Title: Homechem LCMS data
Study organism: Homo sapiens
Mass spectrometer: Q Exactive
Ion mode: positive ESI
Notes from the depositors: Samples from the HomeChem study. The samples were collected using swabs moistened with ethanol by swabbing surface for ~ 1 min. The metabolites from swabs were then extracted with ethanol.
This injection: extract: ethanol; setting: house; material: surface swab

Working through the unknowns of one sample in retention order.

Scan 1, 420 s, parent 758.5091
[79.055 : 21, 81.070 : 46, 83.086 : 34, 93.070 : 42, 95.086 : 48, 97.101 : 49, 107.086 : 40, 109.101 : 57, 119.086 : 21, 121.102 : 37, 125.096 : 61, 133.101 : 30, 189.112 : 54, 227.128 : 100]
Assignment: Formula candidates: C40H72NO12+ 0.15. Low-mass fragments fit 133.101 C10H13+, 119.086 C9H11+, 109.101 C8H13+, 107.086 C8H11+, 97.101 C7H13+, 95.086 C7H11+, 93.070 C7H9+, 83.086 C6H11+, 81.070 C6H9+, 79.055 C6H7+.

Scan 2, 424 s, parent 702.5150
[81.070 : 50 <C6H9+>, 83.086 : 26 <C6H11+>, 95.086 : 44 <C7H11+>, 97.101 : 75 <C7H13+>, 107.085 : 41 <C8H11+>, 109.101 : 43 <C8H13+>, 125.096 : 91, 189.112 : 80 <C9H17O4+>, 227.128 : 100 <C12H19O4+>, 245.139 : 24 <C12H21O5+>, 369.228 : 44 <C20H33O6+>, 387.239 : 32 <C20H35O7+>, 507.366 : 24, 649.469 : 31 <C38H65O8+ (2 H2O + NH3 lost)>]
Assignment: Ion formula probably C38H72NO10+.

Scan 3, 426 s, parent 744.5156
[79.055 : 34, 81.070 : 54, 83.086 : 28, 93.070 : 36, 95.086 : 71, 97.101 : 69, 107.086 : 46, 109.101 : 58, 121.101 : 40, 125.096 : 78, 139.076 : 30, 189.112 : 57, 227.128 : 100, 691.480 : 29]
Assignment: Formula candidates: C40H75NO9P+ 0.17. Low-mass fragments fit 109.101 C8H13+, 107.086 C8H11+, 97.101 C7H13+, 95.086 C7H11+, 93.070 C7H9+, 83.086 C6H11+, 81.070 C6H9+, 79.055 C6H7+.

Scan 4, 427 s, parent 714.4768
[81.070 : 44 <C6H9+>, 83.086 : 59 <C6H11+>, 95.086 : 52 <C7H11+>, 97.101 : 56 <C7H13+>, 107.086 : 39 <C8H11+>, 111.081 : 39 <C7H11O+>, 125.096 : 64, 175.097 : 37 <C8H15O4+>, 189.112 : 48 <C9H17O4+>, 213.112 : 86 <C11H17O4+>, 227.128 : 100 <C12H19O4+>, 227.201 : 67 <C14H27O2+>, 279.232 : 35 <C18H31O2+>, 383.205 : 32 <C20H31O7+>]
Assignment: Ion formula probably C38H68NO11+. (p = 0.55)

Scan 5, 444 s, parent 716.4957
[81.070 : 31 <C6H9+>, 83.086 : 59 <C6H11+>, 95.086 : 32 <C7H11+>, 97.101 : 35 <C7H13+>, 107.086 : 22 <C8H11+>, 109.101 : 26 <C8H13+>, 111.081 : 27 <C7H11O+>, 125.096 : 59, 175.097 : 31 <C8H15O4+>, 189.112 : 44 <C9H17O4+>, 213.112 : 65 <C11H17O4+>, 227.128 : 100 <C12H19O4+>, 383.206 : 30 <C20H31O7+>, 401.217 : 55 <C20H33O8+>]
Assignment: Likely formula C38H66O11 ([M+NH4]+, ion C38H70NO11+). (p = 0.90)

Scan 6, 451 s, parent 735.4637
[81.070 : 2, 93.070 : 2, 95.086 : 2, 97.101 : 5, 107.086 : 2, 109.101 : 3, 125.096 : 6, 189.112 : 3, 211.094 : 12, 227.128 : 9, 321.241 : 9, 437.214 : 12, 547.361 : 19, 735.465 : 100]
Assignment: Low-mass fragments fit 109.101 C8H13+, 107.086 C8H11+, 97.101 C7H13+, 95.086 C7H11+, 93.070 C7H9+, 81.070 C6H9+.

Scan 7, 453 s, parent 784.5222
[81.070 : 11 <C6H9+>, 83.086 : 7 <C6H11+>, 89.060 : 17, 95.086 : 10 <C7H11+>, 97.101 : 13 <C7H13+>, 107.086 : 6 <C8H11+>, 109.101 : 9 <C8H13+>, 125.096 : 13, 133.086 : 5, 133.101 : 8 <C10H13+>, 189.113 : 6 <C9H17O4+>, 227.128 : 16 <C12H19O4+>, 309.279 : 100 <C20H37O2+>, 469.244 : 9 <C24H37O9+>]
Assignment: Ion formula probably C42H74NO12+. (p = 0.54).
Chance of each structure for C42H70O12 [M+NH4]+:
CCC(C(=O)OO)C1CCC(C)C(C(C)C(O)C(C)C(=O)C(CC)C2OC3(C=CC(O)C4(CCC(C)(C5CCC(O)(CC)C(C)O5)O4)O3)C(C)CC2C)O1 (0.14)
CCC(C(=O)O)C1CC(O)C(C)C(C(C)C(O)C(C)C(=O)C(CC)C2OC3(C=CC(O)C4(CCC(C)(C5CCC(O)(CC)C(C)O5)O4)O3)C(C)CC2C)O1 (0.05)
something else (0.81)

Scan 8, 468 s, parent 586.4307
[79.055 : 22 <C6H7+>, 81.070 : 29 <C6H9+>, 83.086 : 22 <C6H11+>, 93.070 : 28 <C7H9+>, 95.086 : 23 <C7H11+>, 97.101 : 14 <C7H13+>, 107.086 : 23 <C8H11+>, 121.101 : 79, 131.086 : 27 <C10H11+>, 149.096 : 34 <C10H13O+>, 167.107 : 30 <C10H15O2+>, 287.149 : 61 <C14H23O6+>, 339.290 : 100 <C21H39O3+>, 551.394 : 40 <C32H55O7+ (H2O + NH3 lost)>]
Assignment: Ion formula probably C32H60NO8+. Another ion of the same compound would help confirm this. (p = 0.64)

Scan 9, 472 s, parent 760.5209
[81.070 : 32 <C6H9+>, 95.086 : 30 <C7H11+>, 97.101 : 53 <C7H13+>, 107.086 : 27 <C8H11+>, 109.101 : 24 <C8H13+>, 125.096 : 73, 133.101 : 28 <C10H13+>, 161.096 : 31 <C11H13O+>, 189.112 : 63 <C9H17O4+>, 227.128 : 100 <C12H19O4+>, 469.244 : 24, 483.367 : 41 <C28H51O6+>, 487.254 : 33 <C24H39O10+>, 555.390 : 31 <C31H55O8+>]
Assignment: Likely formula C40H70O12 ([M+NH4]+, ion C40H74NO12+). A better scan would help confirm this. (p = 0.85)

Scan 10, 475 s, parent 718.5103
[83.086 : 20 <C6H11+>, 95.086 : 21 <C7H11+>, 97.101 : 45 <C7H13+>, 109.101 : 62 <C8H13+>, 125.096 : 76, 173.117 : 41 <C9H17O3+>, 189.112 : 66 <C9H17O4+>, 227.128 : 100 <C12H19O4+>, 313.274 : 22 <C19H37O3+>, 399.238 : 25 <C21H35O7+>, 427.233 : 43, 445.245 : 37 <C22H37O9+>, 483.370 : 44 <C28H51O6+>, 513.381 : 29 <C29H53O7+>]
Assignment: Ion formula probably C38H72NO11+.

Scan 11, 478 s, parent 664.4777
[95.086 : 2 <C7H11+>, 97.101 : 3 <C7H13+>, 101.060 : 4 <C5H9O2+>, 107.086 : 3 <C8H11+>, 115.075 : 4 <C6H11O2+>, 125.096 : 4, 170.118 : 3 <C9H16NO2+>, 210.110 : 42 <C9H17NNaO3+>, 250.141 : 3 <C12H21NNaO3+>, 408.237 : 19 <C20H35NNaO6+>, 460.500 : 2, 477.354 : 3 <C27H50NaO5+>, 504.366 : 13 <C28H51NNaO5+>, 664.477 : 100 <C36H67NNaO8+ precursor>]
Assignment: Likely formula C36H67NO8 ([M+Na]+, ion C36H67NNaO8+). Another ion of the same compound would help confirm this. (p = 0.89)

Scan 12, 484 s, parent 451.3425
[81.070 : 7 <C6H9+>, 85.101 : 10 <C6H13+>, 97.101 : 9 <C7H13+>, 125.024 : 57 <C6H5O3+>, 139.039 : 7 <C7H7O3+>, 167.035 : 24 <C8H7O4+>, 181.086 : 8 <C10H13O3+>, 185.045 : 100 <C8H9O5+>, 195.101 : 9 <C11H15O3+>, 199.060 : 8 <C9H11O5+>, 255.123 : 8 <C13H19O5+>, 297.170 : 8 <C16H25O5+>, 311.186 : 10 <C17H27O5+>, 451.341 : 24 <C27H47O5+ precursor>]
Assignment: Ion formula probably C27H47O5+. (p = 0.56)

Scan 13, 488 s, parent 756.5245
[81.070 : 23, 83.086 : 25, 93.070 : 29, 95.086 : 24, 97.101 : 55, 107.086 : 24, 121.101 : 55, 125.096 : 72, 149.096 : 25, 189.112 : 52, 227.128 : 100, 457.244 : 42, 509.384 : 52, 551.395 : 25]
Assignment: Formula candidates: C41H74NO11+ 0.28. Low-mass fragments fit 149.096 C10H13O+, 107.086 C8H11+, 97.101 C7H13+, 95.086 C7H11+, 93.070 C7H9+, 83.086 C6H11+, 81.070 C6H9+.

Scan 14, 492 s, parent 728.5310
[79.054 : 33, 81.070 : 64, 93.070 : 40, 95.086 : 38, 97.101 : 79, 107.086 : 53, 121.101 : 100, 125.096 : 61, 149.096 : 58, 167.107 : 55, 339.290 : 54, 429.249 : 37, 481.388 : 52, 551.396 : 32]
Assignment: Formula candidates: C40H74NO10+ 0.82. Under C40H74NO10+: main product ions: 551.396 C32H55O7+, 481.388 C29H53O5+, 429.249 C22H37O8+, 339.290 C21H39O3+, 167.107 C10H15O2+, 149.096 C10H13O+, 107.086 C8H11+, 97.101 C7H13+, 95.086 C7H11+, 93.070 C7H9+, 81.070 C6H9+, 79.054 C6H7+.

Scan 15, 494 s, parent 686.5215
[81.070 : 21 <C6H9+>, 83.086 : 27 <C6H11+>, 95.086 : 20 <C7H11+>, 97.101 : 73 <C7H13+>, 107.086 : 27 <C8H11+>, 125.096 : 100, 189.112 : 75 <C9H17O4+>, 227.128 : 66 <C12H19O4+>, 339.290 : 18 <C21H39O3+>, 369.228 : 58 <C20H33O6+>, 387.239 : 43 <C20H35O7+>, 481.390 : 36 <C29H53O5+>, 509.383 : 39 <C30H53O6+>, 651.480 : 46]
Assignment: Ion formula probably C38H72NO9+.

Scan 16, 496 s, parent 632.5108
[79.055 : 24 <C6H7+>, 81.070 : 31 <C6H9+>, 83.086 : 31 <C6H11+>, 95.086 : 27 <C7H11+>, 97.101 : 65 <C7H13+>, 107.086 : 25 <C8H11+>, 109.101 : 19 <C8H13+>, 125.096 : 100, 143.107 : 21 <C8H15O2+>, 217.144 : 26 <C11H21O4+>, 313.275 : 66 <C19H37O3+>, 359.244 : 48 <C19H35O6+>, 455.373 : 99 <C27H51O5+>, 597.472 : 35 <C35H65O7+ (H2O + NH3 lost)>]
Assignment: Ion formula probably C35H70NO8+.

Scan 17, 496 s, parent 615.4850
[79.055 : 25 <C6H7+>, 81.070 : 28 <C6H9+>, 83.086 : 36 <C6H11+>, 85.101 : 20 <C6H13+>, 95.086 : 31 <C7H11+>, 97.101 : 92 <C7H13+>, 107.086 : 32 <C8H11+>, 125.096 : 100, 143.107 : 24 <C8H15O2+>, 217.144 : 34 <C11H21O4+>, 313.274 : 57 <C19H37O3+>, 359.244 : 42 <C19H35O6+>, 455.374 : 91 <C27H51O5+>, 597.471 : 27 <C35H65O7+ (H2O lost)>]
Assignment: Ion formula probably C35H67O8+.

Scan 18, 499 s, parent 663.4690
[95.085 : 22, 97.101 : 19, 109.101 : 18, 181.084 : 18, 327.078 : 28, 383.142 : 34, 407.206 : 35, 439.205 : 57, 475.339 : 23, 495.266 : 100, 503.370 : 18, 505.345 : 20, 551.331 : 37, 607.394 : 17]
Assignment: Low-mass fragments fit 109.101 C8H13+, 97.101 C7H13+, 95.085 C7H11+.
